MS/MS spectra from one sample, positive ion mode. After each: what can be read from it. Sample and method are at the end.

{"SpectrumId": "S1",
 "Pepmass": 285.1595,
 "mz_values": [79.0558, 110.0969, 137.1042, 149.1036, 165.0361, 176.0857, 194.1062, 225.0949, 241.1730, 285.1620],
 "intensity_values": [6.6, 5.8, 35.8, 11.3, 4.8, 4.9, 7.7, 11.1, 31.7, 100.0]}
Composition C17H21N2O2+; not identified further. A better scan would help confirm this. RT 12.4 min.

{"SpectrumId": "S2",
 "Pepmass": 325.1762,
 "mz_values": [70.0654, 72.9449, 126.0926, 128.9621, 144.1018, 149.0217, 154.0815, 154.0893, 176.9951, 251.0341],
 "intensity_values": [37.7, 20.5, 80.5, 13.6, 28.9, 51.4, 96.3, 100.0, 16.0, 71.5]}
Fragments with one fitting formula: 126.0926 C7H12NO+, 70.0654 C4H8N+. Possible markers: 70.0654 (proline immonium). RT 12.4 min.

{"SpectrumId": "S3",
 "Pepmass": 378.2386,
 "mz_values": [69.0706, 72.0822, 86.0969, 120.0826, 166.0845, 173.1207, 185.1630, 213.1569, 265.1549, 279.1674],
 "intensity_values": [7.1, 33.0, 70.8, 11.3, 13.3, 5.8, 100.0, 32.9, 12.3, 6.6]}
Fragments with one fitting formula: 86.0969 C5H12N+, 69.0706 C5H9+. Possible markers: 86.0969 (leucine or isoleucine immonium). RT 12.4 min.

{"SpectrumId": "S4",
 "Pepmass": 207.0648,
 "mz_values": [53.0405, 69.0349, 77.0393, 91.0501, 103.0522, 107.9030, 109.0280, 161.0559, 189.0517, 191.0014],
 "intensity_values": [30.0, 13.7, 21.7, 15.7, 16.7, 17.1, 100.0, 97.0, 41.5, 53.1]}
C11H11O4+; most likely C11H10O4 as [M+H]+. No structure assigned. RT 12.5 min.

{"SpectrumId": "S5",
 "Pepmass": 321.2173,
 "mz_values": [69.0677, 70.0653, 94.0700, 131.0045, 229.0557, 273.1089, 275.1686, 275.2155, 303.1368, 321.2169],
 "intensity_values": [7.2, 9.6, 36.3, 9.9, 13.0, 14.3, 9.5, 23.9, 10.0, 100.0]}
Fragments with one fitting formula: 70.0653 C4H8N+. Possible markers: 70.0653 (proline immonium). RT 12.5 min.

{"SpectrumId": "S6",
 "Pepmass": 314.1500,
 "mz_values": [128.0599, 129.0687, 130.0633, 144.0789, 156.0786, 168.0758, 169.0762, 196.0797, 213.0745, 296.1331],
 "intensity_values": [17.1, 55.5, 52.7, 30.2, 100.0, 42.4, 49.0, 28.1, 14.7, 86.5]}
C17H20N3O3+; most likely C17H19N3O3 as [M+H]+. No structure assigned. Class: Indoles and derivatives. RT 12.5 min.
Structure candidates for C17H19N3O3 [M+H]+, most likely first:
- CC1c2[nH]c3ccccc3c2CC2C(=O)N(CCO)CC(=O)N21 38%
- COCC1c2[nH]c3ccccc3c2CC2C(=O)N(C)CC(=O)N21 7%
- O=C1C2Cc3c([nH]c4ccccc34)CN2C(=O)CN1CCCO 5%
- none of these 50%

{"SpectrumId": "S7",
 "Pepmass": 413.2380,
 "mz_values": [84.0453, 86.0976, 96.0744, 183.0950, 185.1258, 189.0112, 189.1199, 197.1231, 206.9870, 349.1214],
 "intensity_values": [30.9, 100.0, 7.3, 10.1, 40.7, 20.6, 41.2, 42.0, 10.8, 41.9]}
Fragments with one fitting formula: 86.0976 C5H12N+, 84.0453 C4H6NO+. Possible markers: 86.0976 (leucine or isoleucine immonium), 84.0453 (glutamate or glutamine fragment). RT 12.5 min.

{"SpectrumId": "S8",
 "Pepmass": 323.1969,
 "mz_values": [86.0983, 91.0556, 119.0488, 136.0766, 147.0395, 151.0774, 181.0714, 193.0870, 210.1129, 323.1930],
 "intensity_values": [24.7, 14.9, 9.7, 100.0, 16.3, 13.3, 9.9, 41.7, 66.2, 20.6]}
C17H27N2O4+; most likely C17H26N2O4 as [M+H]+. No structure assigned. Class: Carboxylic acids and derivatives. RT 12.5 min.

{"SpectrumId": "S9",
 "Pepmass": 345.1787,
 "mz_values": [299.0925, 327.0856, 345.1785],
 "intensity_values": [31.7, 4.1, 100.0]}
Composition C17H26N2NaO4+; not identified further. This ion alone may not settle the call. RT 12.5 min.

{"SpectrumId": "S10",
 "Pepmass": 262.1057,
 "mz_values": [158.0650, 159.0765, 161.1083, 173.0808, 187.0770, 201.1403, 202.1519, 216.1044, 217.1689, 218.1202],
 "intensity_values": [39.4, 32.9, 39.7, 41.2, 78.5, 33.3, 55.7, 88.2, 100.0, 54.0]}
Not annotated. RT 12.5 min.

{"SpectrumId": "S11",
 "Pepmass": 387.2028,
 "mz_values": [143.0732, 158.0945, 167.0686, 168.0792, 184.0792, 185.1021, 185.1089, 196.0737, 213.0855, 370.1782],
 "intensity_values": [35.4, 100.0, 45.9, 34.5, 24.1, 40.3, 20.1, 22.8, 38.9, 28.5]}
Losses from the precursor: NH3 to 370.1782. RT 12.5 min.

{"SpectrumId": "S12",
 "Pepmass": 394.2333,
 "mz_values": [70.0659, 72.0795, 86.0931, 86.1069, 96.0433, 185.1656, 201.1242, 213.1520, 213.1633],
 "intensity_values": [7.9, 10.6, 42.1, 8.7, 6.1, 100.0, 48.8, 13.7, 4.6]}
C20H32N3O5+; most likely C20H31N3O5 as [M+H]+. No structure assigned. Class: Polypeptides. RT 12.6 min.
Structure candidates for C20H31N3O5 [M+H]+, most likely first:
- Val-Ile-Tyr, CCC(C)C(NC(=O)C(N)C(C)C)C(=O)NC(Cc1ccc(O)cc1)C(=O)O 24%
- Val-Leu-Tyr, CC(C)CC(NC(=O)C(N)C(C)C)C(=O)NC(Cc1ccc(O)cc1)C(=O)O 4%
- none of these 72%

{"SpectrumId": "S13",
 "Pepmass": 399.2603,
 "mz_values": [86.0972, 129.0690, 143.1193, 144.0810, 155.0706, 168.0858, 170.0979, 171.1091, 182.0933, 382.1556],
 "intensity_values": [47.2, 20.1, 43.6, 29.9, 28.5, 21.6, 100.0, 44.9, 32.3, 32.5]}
C19H35N4O5+; most likely C19H34N4O5 as [M+H]+. No structure assigned. A better scan would help confirm this. RT 12.6 min.

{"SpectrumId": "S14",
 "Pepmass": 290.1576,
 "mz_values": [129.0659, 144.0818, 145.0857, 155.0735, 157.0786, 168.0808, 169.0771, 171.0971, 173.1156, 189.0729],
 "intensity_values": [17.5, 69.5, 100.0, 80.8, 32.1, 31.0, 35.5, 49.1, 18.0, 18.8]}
C16H21N2O3+; most likely C16H20N2O3 as [M+H]+. No structure assigned. What was isolated is the M+1 isotope of that ion. RT 12.6 min.

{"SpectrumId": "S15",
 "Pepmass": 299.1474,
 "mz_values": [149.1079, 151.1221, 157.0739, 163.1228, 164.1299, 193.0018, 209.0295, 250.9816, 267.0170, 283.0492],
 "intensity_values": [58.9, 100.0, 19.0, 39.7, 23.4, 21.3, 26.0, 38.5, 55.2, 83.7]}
Fragments with one fitting formula: 163.1228 C10H15N2+. RT 12.6 min.

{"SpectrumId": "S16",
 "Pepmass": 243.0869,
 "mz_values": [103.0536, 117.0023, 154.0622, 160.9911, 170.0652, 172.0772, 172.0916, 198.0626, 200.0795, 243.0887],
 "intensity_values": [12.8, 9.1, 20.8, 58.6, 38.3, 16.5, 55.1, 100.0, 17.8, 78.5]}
Composition C12H11N4O2+; not identified further. Much of the strong signal is not assigned to this ion. RT 12.6 min.

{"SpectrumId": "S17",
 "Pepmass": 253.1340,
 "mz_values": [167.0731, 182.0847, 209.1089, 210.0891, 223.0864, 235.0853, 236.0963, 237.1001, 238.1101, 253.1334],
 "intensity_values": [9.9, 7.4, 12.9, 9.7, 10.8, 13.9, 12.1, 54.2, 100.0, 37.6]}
C16H17N2O+; most likely C16H16N2O as [M+H]+. No structure assigned. RT 12.6 min.

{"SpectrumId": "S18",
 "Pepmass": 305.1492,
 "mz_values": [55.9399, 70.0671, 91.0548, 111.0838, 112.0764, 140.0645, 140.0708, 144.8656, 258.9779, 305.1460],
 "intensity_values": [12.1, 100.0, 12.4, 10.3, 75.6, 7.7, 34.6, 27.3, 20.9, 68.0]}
Fragments with one fitting formula: 112.0764 C6H10NO+, 91.0548 C7H7+. RT 12.7 min.

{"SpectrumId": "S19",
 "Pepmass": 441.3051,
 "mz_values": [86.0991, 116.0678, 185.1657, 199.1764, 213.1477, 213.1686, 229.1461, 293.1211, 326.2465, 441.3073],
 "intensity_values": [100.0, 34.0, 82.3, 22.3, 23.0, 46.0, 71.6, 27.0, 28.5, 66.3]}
Best ion formula, uncertain: C22H41N4O5+. A better scan would help confirm this. RT 12.7 min.

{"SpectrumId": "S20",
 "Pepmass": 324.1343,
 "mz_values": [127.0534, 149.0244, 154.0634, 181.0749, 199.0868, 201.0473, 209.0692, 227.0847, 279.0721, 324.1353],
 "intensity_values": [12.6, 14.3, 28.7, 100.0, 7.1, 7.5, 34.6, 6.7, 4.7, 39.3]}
[M+H]+ of C18H17N3O3; a weak lead is Cc1nc(C(=O)N2CCCC2C(=O)O)cc2c1[nH]c1ccccc12 or something close to it. RT 12.7 min.
Structure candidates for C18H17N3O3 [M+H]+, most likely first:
- Cc1nc(C(=O)N2CCCC2C(=O)O)cc2c1[nH]c1ccccc12 45%
- none of these 55%

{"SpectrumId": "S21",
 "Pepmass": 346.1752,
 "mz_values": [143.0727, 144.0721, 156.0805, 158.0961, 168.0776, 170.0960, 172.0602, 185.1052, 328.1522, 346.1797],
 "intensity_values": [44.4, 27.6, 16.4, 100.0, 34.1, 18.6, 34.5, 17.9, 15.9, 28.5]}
Fragments with one fitting formula: 158.0961 C11H12N+, 156.0805 C11H10N+. Tentative formulas, best first: C18H24N3O4+ (68% of fragment height). RT 12.7 min.

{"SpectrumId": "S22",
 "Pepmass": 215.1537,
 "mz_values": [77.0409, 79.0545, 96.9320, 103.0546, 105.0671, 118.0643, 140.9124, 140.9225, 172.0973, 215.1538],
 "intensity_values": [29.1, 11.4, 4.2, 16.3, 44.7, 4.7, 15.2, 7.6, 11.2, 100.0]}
Best ion formula, uncertain: C14H19N2+. RT 12.7 min.

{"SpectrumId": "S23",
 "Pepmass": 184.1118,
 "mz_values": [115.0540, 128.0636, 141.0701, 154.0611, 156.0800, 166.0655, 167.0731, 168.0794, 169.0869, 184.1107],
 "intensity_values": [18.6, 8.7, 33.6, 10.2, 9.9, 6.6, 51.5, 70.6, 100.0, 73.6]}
Fragments with one fitting formula: 141.0701 C11H9+, 115.0540 C9H7+. RT 12.8 min.

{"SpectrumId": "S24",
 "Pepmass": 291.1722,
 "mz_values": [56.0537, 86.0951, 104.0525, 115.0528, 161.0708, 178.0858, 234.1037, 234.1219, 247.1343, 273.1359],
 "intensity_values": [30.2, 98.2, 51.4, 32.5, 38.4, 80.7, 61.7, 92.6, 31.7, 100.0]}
Best ion formula, uncertain: C16H23N2O3+. A better scan would help confirm this. RT 12.8 min.

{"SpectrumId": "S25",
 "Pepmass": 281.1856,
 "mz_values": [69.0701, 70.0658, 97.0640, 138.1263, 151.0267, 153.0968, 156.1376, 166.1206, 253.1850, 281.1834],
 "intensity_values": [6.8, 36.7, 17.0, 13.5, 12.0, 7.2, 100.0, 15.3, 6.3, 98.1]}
Fragments with one fitting formula: 70.0658 C4H8N+, 69.0701 C5H9+. Possible markers: 70.0658 (proline immonium). Tentative formulas, best first: C15H25N2O3+ (54% of fragment height). RT 12.8 min.

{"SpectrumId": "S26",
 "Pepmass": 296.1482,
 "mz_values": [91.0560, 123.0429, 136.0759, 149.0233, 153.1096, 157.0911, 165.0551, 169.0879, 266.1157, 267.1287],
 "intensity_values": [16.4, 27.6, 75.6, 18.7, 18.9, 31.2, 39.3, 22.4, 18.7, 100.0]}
Composition C15H22NO5+; not identified further. RT 13.0 min.

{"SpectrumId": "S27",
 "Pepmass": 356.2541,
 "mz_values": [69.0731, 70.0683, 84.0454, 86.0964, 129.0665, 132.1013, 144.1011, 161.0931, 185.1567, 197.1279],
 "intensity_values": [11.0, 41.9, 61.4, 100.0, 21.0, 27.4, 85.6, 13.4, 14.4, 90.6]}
C18H34N3O4+; most likely C18H33N3O4 as [M+H]+. No structure assigned. RT 13.0 min.
Structure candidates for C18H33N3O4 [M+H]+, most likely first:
- CCOC(=O)C1CCCN1C(=O)C(NC(=O)C(N)C(C)C)C(C)CC (in silico) 10%
- CCOC(=O)C1CCCN1C(=O)C(NC(=O)C(N)CC(C)C)C(C)C (in silico) 3%
- CCOC(=O)C1CCCN1C(=O)C(CC(C)C)NC(=O)C(N)C(C)C (in silico) 3%
- none of these 84%

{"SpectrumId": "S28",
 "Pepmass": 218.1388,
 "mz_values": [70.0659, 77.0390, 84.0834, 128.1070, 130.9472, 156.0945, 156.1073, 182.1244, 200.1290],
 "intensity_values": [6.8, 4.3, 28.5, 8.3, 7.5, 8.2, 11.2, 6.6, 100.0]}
Losses from the precursor: H2O to 200.1290. Best ion formula, uncertain: C10H20NO4+. This ion alone may not settle the call. RT 13.0 min.

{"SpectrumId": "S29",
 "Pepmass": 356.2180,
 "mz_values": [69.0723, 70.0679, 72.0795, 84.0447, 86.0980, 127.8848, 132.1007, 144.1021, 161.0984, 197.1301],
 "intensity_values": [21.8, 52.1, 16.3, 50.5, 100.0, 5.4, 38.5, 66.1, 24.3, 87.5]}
Composition C17H30N3O5+; not identified further. A better scan would help confirm this. RT 13.0 min.

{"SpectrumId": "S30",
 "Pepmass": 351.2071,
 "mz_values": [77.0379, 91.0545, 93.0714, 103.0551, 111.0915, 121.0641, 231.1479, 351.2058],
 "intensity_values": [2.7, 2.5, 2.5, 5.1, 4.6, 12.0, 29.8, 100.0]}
Composition C22H27N2O2+; not identified further. RT 13.0 min.

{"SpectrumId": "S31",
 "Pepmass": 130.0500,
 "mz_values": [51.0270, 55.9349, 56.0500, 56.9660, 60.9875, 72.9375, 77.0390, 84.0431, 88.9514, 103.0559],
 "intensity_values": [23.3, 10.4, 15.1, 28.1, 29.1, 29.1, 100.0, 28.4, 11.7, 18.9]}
Losses from the precursor: C2H2O3 to 56.0500. Composition C5H8NO3+; not identified further. Much of the strong signal is not assigned to this ion. RT 13.0 min.

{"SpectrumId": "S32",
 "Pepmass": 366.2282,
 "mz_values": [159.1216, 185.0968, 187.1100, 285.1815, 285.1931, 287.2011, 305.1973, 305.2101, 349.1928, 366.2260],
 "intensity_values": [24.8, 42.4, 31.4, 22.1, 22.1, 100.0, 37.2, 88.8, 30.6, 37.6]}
Best ion formula, uncertain: C20H32NO5+. RT 13.0 min.

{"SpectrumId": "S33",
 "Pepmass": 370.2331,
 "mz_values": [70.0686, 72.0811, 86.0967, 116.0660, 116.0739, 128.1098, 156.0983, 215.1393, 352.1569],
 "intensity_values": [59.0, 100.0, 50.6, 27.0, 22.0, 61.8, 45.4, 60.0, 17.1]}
Best ion formula, uncertain: C18H32N3O5+. This ion alone may not settle the call. RT 13.0 min.

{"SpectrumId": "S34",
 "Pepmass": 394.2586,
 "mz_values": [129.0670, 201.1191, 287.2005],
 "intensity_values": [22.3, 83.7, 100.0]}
Composition C22H36NO5+; not identified further. RT 13.0 min.

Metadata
Source given for the study: vinegar
Mass spectrometer: Agilent 5977B,  TripleTOF5600
Material: commercial vinegar
Dataset: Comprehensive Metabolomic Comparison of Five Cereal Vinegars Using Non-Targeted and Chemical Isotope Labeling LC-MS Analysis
